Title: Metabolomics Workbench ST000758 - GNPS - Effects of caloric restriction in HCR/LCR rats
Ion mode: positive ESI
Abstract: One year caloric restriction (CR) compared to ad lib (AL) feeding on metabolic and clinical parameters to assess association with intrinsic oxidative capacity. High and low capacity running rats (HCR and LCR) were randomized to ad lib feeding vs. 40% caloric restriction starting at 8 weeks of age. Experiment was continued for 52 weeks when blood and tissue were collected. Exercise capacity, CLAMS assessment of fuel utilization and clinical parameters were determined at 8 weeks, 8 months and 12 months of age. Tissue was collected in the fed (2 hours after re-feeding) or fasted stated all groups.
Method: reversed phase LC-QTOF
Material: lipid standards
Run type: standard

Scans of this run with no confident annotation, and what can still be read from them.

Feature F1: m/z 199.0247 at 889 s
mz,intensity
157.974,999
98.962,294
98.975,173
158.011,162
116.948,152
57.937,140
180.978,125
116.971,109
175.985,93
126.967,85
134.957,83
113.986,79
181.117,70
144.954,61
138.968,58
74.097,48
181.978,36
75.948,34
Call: Likely inorganic or metal-containing ion. Confidence 0.80.

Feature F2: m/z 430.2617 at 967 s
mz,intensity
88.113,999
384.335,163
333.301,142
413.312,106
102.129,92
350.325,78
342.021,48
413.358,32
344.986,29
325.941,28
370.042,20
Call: Small ions: 88.113 C5H14N+. Candidate ion formulas, none certain: C22H40NO5S+ 0.08. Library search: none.

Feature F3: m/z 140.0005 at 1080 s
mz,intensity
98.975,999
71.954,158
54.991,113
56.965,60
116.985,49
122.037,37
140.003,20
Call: Likely inorganic or metal-containing ion. Confidence 0.80.

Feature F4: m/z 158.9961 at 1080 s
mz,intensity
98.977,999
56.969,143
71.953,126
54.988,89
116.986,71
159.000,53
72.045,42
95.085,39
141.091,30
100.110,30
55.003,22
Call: Likely inorganic or metal-containing ion. Confidence 0.80.
